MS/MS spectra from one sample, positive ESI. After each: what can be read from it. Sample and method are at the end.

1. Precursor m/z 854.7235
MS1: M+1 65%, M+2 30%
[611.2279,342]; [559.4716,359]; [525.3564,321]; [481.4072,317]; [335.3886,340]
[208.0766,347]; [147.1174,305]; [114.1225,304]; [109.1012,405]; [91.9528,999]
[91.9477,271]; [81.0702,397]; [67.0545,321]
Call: Tentative composition C54H96NO6+. Much of the strong signal is not assigned to this ion. Eluted at 1143 s. Energy setting: 27.5.

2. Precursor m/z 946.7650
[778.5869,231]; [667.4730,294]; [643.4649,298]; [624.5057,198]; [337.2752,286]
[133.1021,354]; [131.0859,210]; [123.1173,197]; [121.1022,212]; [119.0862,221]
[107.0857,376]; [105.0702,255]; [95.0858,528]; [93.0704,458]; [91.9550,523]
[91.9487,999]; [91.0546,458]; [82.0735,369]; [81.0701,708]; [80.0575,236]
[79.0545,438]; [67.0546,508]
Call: By mass alone: 133.1021 C10H13+, 131.0859 C10H11+, 123.1173 C9H15+, 121.1022 C9H13+, 119.0862 C9H11+, 107.0857 C8H11+, 105.0702 C8H9+, 95.0858 C7H11+, 93.0704 C7H9+, 91.0546 C7H7+, 81.0701 C6H9+, 79.0545 C6H7+, 67.0546 C5H7+. No confident formula. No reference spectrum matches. Eluted at 1135 s. Energy setting: 27.5.

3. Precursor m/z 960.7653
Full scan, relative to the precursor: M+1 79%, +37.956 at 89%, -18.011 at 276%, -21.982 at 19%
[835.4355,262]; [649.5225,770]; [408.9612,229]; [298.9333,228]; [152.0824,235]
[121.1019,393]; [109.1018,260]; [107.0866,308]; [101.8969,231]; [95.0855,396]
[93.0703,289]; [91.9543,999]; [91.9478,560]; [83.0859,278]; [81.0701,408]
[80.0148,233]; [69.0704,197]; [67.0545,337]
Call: By mass alone: 121.1019 C9H13+, 109.1018 C8H13+, 107.0866 C8H11+, 95.0855 C7H11+, 93.0703 C7H9+, 83.0859 C6H11+, 81.0701 C6H9+, 69.0704 C5H9+, 67.0545 C5H7+. No confident formula. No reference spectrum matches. Eluted at 1126 s. Energy setting: 27.5.

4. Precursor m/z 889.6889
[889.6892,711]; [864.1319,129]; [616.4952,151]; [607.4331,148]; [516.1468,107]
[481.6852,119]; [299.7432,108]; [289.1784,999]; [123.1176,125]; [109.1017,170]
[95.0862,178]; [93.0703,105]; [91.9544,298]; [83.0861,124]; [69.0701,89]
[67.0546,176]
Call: By mass alone: 123.1176 C9H15+, 109.1017 C8H13+, 95.0862 C7H11+, 93.0703 C7H9+, 83.0861 C6H11+, 69.0701 C5H9+, 67.0546 C5H7+. No confident formula. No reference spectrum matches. The spectrum may be mixed. Eluted at 1130 s. Energy setting: 27.5.

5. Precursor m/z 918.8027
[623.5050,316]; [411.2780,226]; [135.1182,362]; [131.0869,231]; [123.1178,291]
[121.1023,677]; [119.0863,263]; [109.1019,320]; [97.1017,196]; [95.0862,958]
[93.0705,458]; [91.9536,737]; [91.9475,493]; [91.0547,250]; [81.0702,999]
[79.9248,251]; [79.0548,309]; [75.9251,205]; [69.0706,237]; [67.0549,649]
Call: Tentative composition C57H106NO7+. The selected precursor is its M+2 isotope peak. (p = 0.67) The spectrum may be mixed. Eluted at 1137 s. Energy setting: 27.5.

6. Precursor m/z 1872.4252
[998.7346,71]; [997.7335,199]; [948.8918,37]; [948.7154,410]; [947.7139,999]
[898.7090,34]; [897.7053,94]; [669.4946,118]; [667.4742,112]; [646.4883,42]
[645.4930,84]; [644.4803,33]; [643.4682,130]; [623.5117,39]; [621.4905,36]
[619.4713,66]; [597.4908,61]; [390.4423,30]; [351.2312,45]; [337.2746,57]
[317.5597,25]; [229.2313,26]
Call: Ion formula C122H192NaO12+; adduct and structure open. Another ion of the same compound would help confirm this. Much of the strong signal is not assigned to this ion. Eluted at 1134 s. Energy setting: 27.5.

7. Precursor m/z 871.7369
[779.5795,181]; [710.2696,192]; [615.5004,428] <C37H68NaO5+>; [599.5052,248] <C37H68NaO4+>; [591.4401,409]
[589.4823,311]; [577.5193,366]; [569.4530,320] <C35H62NaO4+>; [277.2180,999] <C18H29O2+>; [265.9061,163]
[228.0990,163]; [184.0736,214] <C9H12O4+•>; [135.1174,195] <C10H15+>; [123.1175,205] <C9H15+>; [109.1014,267] <C8H13+>
[95.0860,249] <C7H11+>; [93.0704,177] <C7H9+>; [91.9518,622]; [83.0856,192] <C6H11+>; [81.0701,359] <C6H9+>
[69.0703,240] <C5H9+>; [67.0547,289] <C5H7+>
Call: Likely formula C53H100O7 ([M+Na]+, ion C53H100NaO7+). A better scan would help confirm this. (p = 0.82) The spectrum may be mixed. Eluted at 1132 s. Energy setting: 27.5.

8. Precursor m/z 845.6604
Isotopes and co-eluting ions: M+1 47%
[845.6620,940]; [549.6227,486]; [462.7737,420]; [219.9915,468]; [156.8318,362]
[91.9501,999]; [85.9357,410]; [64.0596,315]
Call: Tentative composition C53H90NaO6+. Another ion of the same compound would help confirm this. Much of the strong signal is not assigned to this ion. Eluted at 1143 s. Energy setting: 27.5.

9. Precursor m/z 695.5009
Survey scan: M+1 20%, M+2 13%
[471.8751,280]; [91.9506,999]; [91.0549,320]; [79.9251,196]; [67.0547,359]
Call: Likely inorganic or metal-containing ion. (p = 0.65). Eluted at 1137 s. Energy setting: 27.5.

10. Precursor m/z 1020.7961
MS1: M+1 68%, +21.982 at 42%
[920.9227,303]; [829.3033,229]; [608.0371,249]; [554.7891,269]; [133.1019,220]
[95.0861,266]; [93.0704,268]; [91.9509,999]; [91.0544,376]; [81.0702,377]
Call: Tentative composition C67H104NO6+. The selected precursor is its M+2 isotope peak. Eluted at 1135 s. Energy setting: 27.5.

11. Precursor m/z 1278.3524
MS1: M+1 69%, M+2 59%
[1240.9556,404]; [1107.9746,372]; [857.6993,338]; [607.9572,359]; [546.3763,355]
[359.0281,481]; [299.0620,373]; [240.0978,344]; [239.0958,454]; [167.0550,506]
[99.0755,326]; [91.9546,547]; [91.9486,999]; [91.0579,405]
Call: Likely siloxane background ion. A better scan would help confirm this. (p = 0.93). Eluted at 1126 s. Energy setting: 27.5.

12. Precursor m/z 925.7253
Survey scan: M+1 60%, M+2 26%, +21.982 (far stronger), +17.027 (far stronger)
[751.6356,212]; [726.4646,217]; [673.6814,228]; [500.8577,192]; [488.1335,197]
[481.9637,217]; [337.2759,343] <C21H37O3+>; [267.2151,203]; [203.1806,211] <C15H23+>; [201.1640,238] <C15H21+>
[184.0733,250] <C9H12O4+•>; [135.1174,203] <C10H15+>; [133.1019,306] <C10H13+>; [117.0950,158]; [117.0702,198] <C9H9+>
[109.1017,283] <C8H13+>; [107.0865,377] <C8H11+>; [95.0860,370] <C7H11+>; [93.0705,403] <C7H9+>; [91.9515,999]
[81.0703,428] <C6H9+>; [67.0546,360] <C5H7+>
Call: Tentative composition C61H97O6+. Another ion of the same compound would help confirm this. (p = 0.77). Eluted at 1138 s. Energy setting: 27.5.

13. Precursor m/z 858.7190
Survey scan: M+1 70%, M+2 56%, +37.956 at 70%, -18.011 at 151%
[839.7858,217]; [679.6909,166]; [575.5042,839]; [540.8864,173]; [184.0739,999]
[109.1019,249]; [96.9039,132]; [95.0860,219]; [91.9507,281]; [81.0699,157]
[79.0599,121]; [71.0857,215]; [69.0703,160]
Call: By mass alone: 109.1019 C8H13+, 95.0860 C7H11+, 81.0699 C6H9+, 71.0857 C5H11+, 69.0703 C5H9+. No confident formula. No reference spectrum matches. Eluted at 1130 s. Energy setting: 27.5.

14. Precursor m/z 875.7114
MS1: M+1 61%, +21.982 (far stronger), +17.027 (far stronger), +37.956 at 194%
[875.7207,394] <C57H95O6+ (precursor)>; [718.0360,315]; [261.2236,695] <C18H29O+>; [259.2062,304] <C18H27O+>; [232.9110,293]
[173.9665,358]; [163.0447,284]; [161.1333,502] <C12H17+>; [135.1170,406] <C10H15+>; [133.1014,434] <C10H13+>
[131.0874,324]; [119.0862,284] <C9H11+>; [109.1019,469] <C8H13+>; [105.0705,299] <C8H9+>; [95.0861,643] <C7H11+>
[91.9491,944]; [81.0701,999] <C6H9+>; [67.0546,333] <C5H7+>
Call: Tentative composition C57H95O6+. (p = 0.56). Eluted at 1129 s. Energy setting: 27.5.

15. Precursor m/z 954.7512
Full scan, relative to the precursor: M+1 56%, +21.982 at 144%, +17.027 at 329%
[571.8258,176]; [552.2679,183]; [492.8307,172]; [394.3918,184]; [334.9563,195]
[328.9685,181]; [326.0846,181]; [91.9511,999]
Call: Tentative composition C62H100NO6+. A better scan would help confirm this. Much of the strong signal is not assigned to this ion. Eluted at 1138 s. Energy setting: 27.5.

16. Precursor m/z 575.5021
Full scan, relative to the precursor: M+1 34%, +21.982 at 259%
[575.5048,551] <C37H67O4+ (precursor)>; [370.2410,324]; [303.7587,294]; [263.2377,374] <C18H31O+>; [127.0784,250]
[123.1167,309] <C9H15+>; [109.1013,414] <C8H13+>; [95.0859,656] <C7H11+>; [91.9537,999]; [81.0702,753] <C6H9+>
[71.0859,419] <C5H11+>; [69.0704,402] <C5H9+>; [67.0546,447] <C5H7+>; [57.0704,539] <C4H9+>
Call: Tentative composition C37H67O4+. This spectrum alone may not be enough to confirm it. (p = 0.60). Eluted at 1130 s. Energy setting: 27.5.

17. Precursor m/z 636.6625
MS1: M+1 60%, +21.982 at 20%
[618.6558,291] <C42H84NO+ (loss of H2O)>; [537.5204,33]; [441.3773,35]; [368.3890,301] <C24H50NO+>; [286.3112,164] <C18H40NO+>
[268.3006,999] <C18H38N+>; [152.9537,26]; [145.8097,29]; [111.1176,39]; [101.1082,24]
[97.1016,71] <C7H13+>; [91.9538,49]; [91.9489,58]; [83.0859,27]; [71.0861,39]
[69.0702,41] <C5H9+>; [57.0704,42] <C4H9+>; [55.0547,23]
Call: [M+H]+ of C42H85NO2; a weak lead is N-[(2S,3R)-3-hydroxyoctadecan-2-yl]tetracosanamide, CCCCCCCCCCCCCCCCCCCCCCCC(=O)NC(C)C(O)CCCCCCCCCCCCCCC or something close to it. (p = 0.50). Eluted at 1135 s. Energy setting: 27.5.
Ranked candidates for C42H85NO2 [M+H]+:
N-[(2S,3R)-3-hydroxyoctadecan-2-yl]tetracosanamide, CCCCCCCCCCCCCCCCCCCCCCCC(=O)NC(C)C(O)CCCCCCCCCCCCCCC (0.50)
N-(1-hydroxyoctadecan-2-yl)tetracosanamide, CCCCCCCCCCCCCCCCCCCCCCCC(=O)NC(CO)CCCCCCCCCCCCCCCC (0.05)
something else (0.45)

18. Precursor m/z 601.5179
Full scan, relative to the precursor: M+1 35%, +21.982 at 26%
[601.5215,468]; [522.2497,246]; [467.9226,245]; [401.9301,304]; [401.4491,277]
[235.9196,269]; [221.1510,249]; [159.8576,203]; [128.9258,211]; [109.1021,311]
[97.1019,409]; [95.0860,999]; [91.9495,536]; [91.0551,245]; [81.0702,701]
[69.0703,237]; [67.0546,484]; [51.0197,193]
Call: By mass alone: 109.1021 C8H13+, 97.1019 C7H13+, 95.0860 C7H11+, 91.0551 C7H7+, 81.0702 C6H9+, 69.0703 C5H9+, 67.0546 C5H7+. No confident formula. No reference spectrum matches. Eluted at 1130 s. Energy setting: 27.5.

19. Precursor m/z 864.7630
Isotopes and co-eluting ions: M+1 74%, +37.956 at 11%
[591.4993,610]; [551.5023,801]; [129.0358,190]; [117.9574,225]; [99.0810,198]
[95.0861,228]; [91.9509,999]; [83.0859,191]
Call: By mass alone: 95.0861 C7H11+, 83.0859 C6H11+. No confident formula. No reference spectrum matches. Eluted at 1140 s. Energy setting: 27.5.

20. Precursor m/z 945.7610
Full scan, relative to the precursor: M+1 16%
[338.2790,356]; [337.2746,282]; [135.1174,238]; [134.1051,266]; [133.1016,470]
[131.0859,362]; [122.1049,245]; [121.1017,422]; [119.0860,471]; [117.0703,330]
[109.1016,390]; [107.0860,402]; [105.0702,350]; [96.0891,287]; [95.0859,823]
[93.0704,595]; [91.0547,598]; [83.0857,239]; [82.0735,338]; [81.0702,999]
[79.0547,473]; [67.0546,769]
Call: By mass alone: 135.1174 C10H15+, 133.1016 C10H13+, 131.0859 C10H11+, 121.1017 C9H13+, 119.0860 C9H11+, 117.0703 C9H9+, 109.1016 C8H13+, 107.0860 C8H11+, 105.0702 C8H9+, 95.0859 C7H11+, 93.0704 C7H9+, 91.0547 C7H7+, 83.0857 C6H11+, 81.0702 C6H9+, 79.0547 C6H7+, 67.0546 C5H7+. No confident formula. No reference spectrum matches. Eluted at 1134 s. Energy setting: 27.5.

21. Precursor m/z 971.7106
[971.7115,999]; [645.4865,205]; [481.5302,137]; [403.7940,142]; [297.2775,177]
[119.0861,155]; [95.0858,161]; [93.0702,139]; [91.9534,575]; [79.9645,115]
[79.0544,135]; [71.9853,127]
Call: Ion formula C63H96NaO6+; adduct and structure open. Another ion of the same compound would help confirm this. The spectrum may be mixed. Eluted at 1140 s. Energy setting: 27.5.

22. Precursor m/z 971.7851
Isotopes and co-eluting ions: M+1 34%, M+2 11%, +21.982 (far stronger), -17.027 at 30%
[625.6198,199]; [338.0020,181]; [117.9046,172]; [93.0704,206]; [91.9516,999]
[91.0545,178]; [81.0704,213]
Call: Tentative composition C62H103N2O6+. Another ion of the same compound would help confirm this. Eluted at 1138 s. Energy setting: 27.5.

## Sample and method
Sample origin: Mus musculus
MS platform: Thermo Q Exactive Orbitrap
Material: blood plasma
Treatment: dimethyl fumarate
Medium: control diet
Sample: chromatography: Reversed phase; Thermo Acclaim C30 (150 x 2.1mm,3um); diet: ctrl; sample source: Plasma
Data set: Diet modulates the protective effects of dimethyl fumarate mediated by the immunometabolic neutrophil receptor HCA2 - Lipidomics
